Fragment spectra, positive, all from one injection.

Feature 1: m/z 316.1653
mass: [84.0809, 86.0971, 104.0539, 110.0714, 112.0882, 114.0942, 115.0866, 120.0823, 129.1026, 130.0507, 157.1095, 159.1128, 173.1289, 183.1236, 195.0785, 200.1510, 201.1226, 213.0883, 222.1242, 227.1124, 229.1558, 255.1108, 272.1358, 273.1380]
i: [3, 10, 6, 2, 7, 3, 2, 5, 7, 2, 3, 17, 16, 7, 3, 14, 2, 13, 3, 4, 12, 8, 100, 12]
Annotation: Fragments with one fitting formula: 129.1026 C6H13N2O+, 86.0971 C5H12N+. No formula scored well. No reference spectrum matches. It comes off at 144 s.

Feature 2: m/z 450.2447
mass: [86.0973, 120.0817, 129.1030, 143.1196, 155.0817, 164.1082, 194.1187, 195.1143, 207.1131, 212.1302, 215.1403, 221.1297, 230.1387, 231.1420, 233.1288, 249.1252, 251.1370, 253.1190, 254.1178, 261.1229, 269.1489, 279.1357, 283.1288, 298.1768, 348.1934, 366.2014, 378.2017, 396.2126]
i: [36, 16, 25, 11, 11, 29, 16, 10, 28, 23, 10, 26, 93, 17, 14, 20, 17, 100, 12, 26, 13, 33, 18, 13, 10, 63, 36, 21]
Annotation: Probably not a sample metabolite as such: magnesium adduct ion, MgC18H39N4O5Cl+. This scan alone may not settle the call. It comes off at 144 s.

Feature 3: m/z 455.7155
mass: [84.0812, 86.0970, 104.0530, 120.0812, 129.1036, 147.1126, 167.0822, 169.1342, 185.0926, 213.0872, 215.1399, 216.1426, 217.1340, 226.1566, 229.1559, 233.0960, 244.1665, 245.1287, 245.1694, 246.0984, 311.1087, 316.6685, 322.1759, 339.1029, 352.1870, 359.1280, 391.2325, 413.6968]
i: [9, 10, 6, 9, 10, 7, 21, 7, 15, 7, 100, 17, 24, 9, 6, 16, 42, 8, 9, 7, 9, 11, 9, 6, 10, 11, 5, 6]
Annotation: Fragments with one fitting formula: 169.1342 C9H17N2O+, 147.1126 C6H15N2O2+, 120.0812 C8H10N+, 86.0970 C5H12N+, 84.0812 C5H10N+. No formula scored well. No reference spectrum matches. It comes off at 146 s.

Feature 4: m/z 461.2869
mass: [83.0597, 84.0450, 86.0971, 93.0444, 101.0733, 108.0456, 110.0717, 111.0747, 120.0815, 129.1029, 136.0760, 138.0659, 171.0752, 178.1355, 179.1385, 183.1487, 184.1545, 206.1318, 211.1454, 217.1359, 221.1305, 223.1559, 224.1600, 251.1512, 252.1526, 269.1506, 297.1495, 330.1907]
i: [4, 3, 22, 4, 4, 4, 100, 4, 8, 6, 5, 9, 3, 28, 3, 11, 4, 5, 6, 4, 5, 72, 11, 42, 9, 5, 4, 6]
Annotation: Fragments with one fitting formula: 138.0659 C6H8N3O+, 129.1029 C6H13N2O+, 120.0815 C8H10N+, 86.0971 C5H12N+. Often a marker: 86.0971 (leucine or isoleucine immonium); isomers are possible. No formula scored well. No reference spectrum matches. It comes off at 150 s.

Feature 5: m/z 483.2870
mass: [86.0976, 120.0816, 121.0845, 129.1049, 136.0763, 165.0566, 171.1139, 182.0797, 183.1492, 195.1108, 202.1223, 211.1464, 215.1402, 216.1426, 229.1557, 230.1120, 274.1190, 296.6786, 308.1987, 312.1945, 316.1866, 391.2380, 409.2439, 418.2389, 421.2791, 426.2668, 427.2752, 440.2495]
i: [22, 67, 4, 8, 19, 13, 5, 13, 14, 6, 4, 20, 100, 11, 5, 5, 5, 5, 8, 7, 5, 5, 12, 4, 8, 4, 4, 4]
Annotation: Fragments with one fitting formula: 136.0763 C8H10NO+, 120.0816 C8H10N+. Often a marker: 136.0763 (tyrosine immonium), 120.0816 (phenylalanine immonium); isomers are possible. No formula scored well. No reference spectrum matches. It comes off at 160 s.

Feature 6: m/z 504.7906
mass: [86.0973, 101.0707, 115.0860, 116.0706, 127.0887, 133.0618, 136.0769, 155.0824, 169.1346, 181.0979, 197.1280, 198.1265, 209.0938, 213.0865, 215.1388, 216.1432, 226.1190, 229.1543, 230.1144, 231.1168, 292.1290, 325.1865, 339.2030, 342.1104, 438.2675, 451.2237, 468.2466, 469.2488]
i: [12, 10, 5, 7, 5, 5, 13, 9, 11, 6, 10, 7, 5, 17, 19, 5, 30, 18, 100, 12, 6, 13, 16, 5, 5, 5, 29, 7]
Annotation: Fragments with one fitting formula: 116.0706 C5H10NO2+, 115.0860 C5H11N2O+, 101.0707 C4H9N2O+, 86.0973 C5H12N+. No formula scored well. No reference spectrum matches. It comes off at 161 s.

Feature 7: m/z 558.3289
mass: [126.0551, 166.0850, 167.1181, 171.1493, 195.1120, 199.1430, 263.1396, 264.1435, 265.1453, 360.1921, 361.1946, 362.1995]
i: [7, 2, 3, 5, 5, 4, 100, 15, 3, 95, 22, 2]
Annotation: [M+H]+ of C29H43N5O6; probably CC(C)C(N)C(=O)NC(C(=O)N1CCCC1C(=O)N1CCCC1C(=O)NC(Cc1ccccc1)C(=O)O)C(C)C or a near isomer. Likely class: Polypeptides. It comes off at 164 s.
Chance of each structure for C29H43N5O6 [M+H]+: CC(C)C(N)C(=O)NC(C(=O)N1CCCC1C(=O)N1CCCC1C(=O)NC(Cc1ccccc1)C(=O)O)C(C)C: 78%; other: 22%
Peak assignments: m/z 126.0551 C6H8NO2+; m/z 171.1493 C9H19N2O+; m/z 195.1120 C10H15N2O2+; m/z 263.1396 C14H19N2O3+; m/z 360.1921 C19H26N3O4+

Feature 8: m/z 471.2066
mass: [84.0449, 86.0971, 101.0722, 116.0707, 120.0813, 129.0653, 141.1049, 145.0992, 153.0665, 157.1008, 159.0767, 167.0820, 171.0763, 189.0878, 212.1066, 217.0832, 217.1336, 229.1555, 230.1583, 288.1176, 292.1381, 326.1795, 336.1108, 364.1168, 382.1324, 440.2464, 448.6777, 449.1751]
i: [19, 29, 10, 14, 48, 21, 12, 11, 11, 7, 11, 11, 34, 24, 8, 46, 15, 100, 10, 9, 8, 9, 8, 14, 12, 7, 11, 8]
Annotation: Fragments with one fitting formula: 171.0763 C7H11N2O3+, 157.1008 C12H13+, 129.0653 C5H9N2O2+, 120.0813 C8H10N+, 116.0707 C5H10NO2+, 86.0971 C5H12N+, 84.0449 C4H6NO+. Often a marker: 120.0813 (phenylalanine immonium), 86.0971 (leucine or isoleucine immonium), 84.0449 (glutamate or glutamine fragment); isomers are possible. No formula scored well. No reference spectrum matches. It comes off at 171 s.

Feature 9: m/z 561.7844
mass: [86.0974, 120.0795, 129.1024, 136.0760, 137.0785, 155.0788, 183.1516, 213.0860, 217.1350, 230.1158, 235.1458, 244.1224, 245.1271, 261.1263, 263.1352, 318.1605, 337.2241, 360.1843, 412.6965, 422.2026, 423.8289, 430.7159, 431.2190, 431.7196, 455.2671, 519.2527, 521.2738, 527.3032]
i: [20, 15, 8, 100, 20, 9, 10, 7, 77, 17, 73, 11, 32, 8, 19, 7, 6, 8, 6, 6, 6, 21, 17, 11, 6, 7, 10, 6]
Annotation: Fragments with one fitting formula: 136.0760 C8H10NO+, 129.1024 C6H13N2O+. Often a marker: 136.0760 (tyrosine immonium); isomers are possible. No formula scored well. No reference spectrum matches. It comes off at 175 s.

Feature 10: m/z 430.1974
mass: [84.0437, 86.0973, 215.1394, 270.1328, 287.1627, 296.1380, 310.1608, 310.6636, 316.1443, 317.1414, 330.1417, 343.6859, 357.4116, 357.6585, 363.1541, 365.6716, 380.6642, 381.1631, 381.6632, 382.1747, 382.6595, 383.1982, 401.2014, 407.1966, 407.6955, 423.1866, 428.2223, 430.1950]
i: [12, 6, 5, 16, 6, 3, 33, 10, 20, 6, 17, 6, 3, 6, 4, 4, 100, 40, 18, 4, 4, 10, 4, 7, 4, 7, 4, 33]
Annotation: Fragments with one fitting formula: 86.0973 C5H12N+, 84.0437 C4H6NO+. No formula scored well. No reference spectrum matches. It comes off at 175 s.

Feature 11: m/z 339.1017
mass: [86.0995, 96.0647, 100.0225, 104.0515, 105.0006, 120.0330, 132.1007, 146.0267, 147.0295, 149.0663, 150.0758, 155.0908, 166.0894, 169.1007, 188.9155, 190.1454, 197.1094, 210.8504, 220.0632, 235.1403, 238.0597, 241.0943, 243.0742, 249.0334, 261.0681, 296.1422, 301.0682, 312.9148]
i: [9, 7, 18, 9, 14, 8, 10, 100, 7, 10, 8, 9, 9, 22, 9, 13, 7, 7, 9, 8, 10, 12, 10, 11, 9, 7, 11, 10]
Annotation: Best ion formula, uncertain: C15H19N2O5S+. It comes off at 176 s.
Chance of each structure for C15H18N2O5S [M+H]+: CCOC(=O)c1ccc(NC(=O)C(O)C2SCCNC2=O)cc1 (in silico): 11%; other: 89%
Peak assignments: m/z 100.0225 C4H6NS+; m/z 105.0006 C3H5O2S+; m/z 146.0267 C5H8NO2S+; m/z 150.0758 C5H12NO4+; m/z 169.1007 C13H13+; m/z 190.1454 C12H18N2+•; m/z 220.0632 C8H14NO4S+; m/z 241.0943 C11H15NO5+•; m/z 249.0334 C11H9N2O3S+ loss of C4H10O2; m/z 261.0681 C13H13N2O2S+ loss of C2H6O3

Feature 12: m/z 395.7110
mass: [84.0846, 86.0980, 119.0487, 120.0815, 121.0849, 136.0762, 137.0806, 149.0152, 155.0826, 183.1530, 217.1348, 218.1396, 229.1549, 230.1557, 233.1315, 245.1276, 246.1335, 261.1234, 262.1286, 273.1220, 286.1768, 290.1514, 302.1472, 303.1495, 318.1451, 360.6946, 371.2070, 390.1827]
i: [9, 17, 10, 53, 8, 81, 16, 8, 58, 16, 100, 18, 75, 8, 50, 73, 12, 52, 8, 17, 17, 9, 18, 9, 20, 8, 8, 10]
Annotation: Fragments with one fitting formula: 136.0762 C8H10NO+, 120.0815 C8H10N+. Often a marker: 136.0762 (tyrosine immonium), 120.0815 (phenylalanine immonium); isomers are possible. No formula scored well. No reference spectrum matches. It comes off at 178 s.

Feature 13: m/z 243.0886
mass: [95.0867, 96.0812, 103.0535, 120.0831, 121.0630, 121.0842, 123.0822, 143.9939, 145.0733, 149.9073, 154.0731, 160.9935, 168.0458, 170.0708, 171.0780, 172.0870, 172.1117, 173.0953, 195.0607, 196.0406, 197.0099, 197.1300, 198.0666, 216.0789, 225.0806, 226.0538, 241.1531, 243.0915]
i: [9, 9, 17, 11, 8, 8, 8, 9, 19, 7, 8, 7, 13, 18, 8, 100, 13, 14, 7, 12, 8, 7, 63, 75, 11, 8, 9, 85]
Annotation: Precursor loses CH3NO to 198.0666. Fragments with one fitting formula: 170.0708 C10H8N3+, 103.0535 C8H7+, 96.0812 C6H10N+. No formula scored well. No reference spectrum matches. It comes off at 179 s.

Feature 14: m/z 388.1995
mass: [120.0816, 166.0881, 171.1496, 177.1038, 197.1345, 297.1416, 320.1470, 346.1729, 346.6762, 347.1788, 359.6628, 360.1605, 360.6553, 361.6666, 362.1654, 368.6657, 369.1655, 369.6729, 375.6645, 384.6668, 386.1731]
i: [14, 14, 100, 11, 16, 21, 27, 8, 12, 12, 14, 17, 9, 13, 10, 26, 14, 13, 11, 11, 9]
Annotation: Fragments with one fitting formula: 171.1496 C9H19N2O+, 120.0816 C8H10N+. No formula scored well. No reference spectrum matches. It comes off at 186 s.

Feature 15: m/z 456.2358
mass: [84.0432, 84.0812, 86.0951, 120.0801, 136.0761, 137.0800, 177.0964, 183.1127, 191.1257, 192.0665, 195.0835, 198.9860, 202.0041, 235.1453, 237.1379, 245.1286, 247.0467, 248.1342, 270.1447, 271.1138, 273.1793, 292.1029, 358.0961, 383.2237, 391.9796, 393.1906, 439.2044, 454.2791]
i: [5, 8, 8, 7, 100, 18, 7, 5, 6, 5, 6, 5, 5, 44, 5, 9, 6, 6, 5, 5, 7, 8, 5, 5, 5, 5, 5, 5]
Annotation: Fragments with one fitting formula: 136.0761 C8H10NO+, 120.0801 C8H10N+, 84.0812 C5H10N+. Often a marker: 136.0761 (tyrosine immonium); isomers are possible. No formula scored well. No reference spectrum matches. It comes off at 188 s.

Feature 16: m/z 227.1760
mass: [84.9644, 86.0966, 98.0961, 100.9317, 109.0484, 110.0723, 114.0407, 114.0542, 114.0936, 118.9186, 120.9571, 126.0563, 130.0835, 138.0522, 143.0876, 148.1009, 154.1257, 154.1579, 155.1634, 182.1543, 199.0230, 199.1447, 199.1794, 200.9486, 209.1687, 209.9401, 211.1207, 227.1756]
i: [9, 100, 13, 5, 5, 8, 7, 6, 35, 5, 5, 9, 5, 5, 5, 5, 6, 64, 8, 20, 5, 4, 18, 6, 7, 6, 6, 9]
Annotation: Composition C12H23N2O2+; not identified further. Likely class: Carboxylic acids and derivatives. This scan alone may not settle the call. It comes off at 191 s.
Chance of each structure: Cyclo(L-leucyl-leucyl), CC(C)CC1NC(=O)C(CC(C)C)NC1=O as [M+H]+: 14%; Leucylleucine, CC(C)CC(N)C(=O)NC(CC(C)C)C(=O)O as [M+H-H2O]+: 13%; Cyclo-(Leu-Ile), CCC(C)C1N=C(O)C(CC(C)C)N=C1O as [M+H]+: 5%; other: 68%
Peak assignments: m/z 86.0966 C5H12N+; m/z 98.0961 C6H12N+; m/z 114.0542 C5H8NO2+; m/z 182.1543 C11H20NO+ loss of CH3NO; m/z 199.1447 C10H19N2O2+ loss of C2H4; m/z 199.1794 C11H23N2O+ loss of CO; m/z 227.1756 precursor

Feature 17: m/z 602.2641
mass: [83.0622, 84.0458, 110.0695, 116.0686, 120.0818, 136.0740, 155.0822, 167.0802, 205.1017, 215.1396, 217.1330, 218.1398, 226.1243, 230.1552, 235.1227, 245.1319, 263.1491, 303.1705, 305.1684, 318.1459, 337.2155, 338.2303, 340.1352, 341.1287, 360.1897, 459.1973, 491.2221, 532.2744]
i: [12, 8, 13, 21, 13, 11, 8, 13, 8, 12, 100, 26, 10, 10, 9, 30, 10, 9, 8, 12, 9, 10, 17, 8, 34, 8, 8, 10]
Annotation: Likely formula C29H39N5O7S ([M+H]+, ion C29H40N5O7S+). This scan alone may not settle the call. It comes off at 191 s.
Chance of each structure for C29H39N5O7S [M+H]+: CSCCC(NC(=O)C1CCC(=O)N1)C(=O)N1CCCC1C(=O)NC(Cc1ccccc1)C(=O)N1CCCC1C(=O)O (in silico): 18%; other: 82%
Peak assignments: m/z 155.0822 C7H11N2O2+; m/z 167.0802 C6H9N5O+•; m/z 215.1396 C10H19N2O3+; m/z 217.1330 C13H17N2O+; m/z 226.1243 C10H18N4S+•; m/z 230.1552 C15H20NO+; m/z 303.1705 C17H23N2O3+; m/z 305.1684 C17H25N2OS+; m/z 341.1287 C14H21N4O4S+; m/z 491.2221 C25H35N2O6S+; m/z 532.2744 C26H38N5O7+ loss of C3H2S

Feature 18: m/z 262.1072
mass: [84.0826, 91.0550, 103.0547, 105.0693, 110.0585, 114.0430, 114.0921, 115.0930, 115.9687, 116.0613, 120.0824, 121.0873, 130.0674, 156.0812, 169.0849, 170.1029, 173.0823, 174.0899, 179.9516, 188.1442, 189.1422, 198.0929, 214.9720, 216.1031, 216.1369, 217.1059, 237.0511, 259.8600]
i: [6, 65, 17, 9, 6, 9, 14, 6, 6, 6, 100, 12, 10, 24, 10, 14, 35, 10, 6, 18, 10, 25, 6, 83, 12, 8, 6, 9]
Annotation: Best ion formula, uncertain: C14H16NO4+. This scan alone may not settle the call. It comes off at 195 s.

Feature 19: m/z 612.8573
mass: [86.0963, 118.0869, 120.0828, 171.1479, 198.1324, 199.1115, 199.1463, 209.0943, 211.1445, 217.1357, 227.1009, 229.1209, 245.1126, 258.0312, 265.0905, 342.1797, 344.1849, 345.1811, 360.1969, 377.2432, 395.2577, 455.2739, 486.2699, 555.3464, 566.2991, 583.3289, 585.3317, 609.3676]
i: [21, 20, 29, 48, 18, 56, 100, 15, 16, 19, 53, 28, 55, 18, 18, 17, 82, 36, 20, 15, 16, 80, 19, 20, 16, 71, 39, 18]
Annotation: Fragments with one fitting formula: 118.0869 C5H12NO2+, 86.0963 C5H12N+. Often a marker: 86.0963 (leucine or isoleucine immonium); isomers are possible. No formula scored well. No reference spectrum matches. It comes off at 198 s.

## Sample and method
Source: Bifidobacterium breve
MS platform: maXis
This injection: extract: methanol; material: bacterial culture; strain: Bifidobacterium breve EX336960VC19; method: polar C18 reverse phase, positive ESI, maXis Q-ToF; time: 72 h anaerobic incubation; medium: reinforced clostridial medium with bile salts
Study: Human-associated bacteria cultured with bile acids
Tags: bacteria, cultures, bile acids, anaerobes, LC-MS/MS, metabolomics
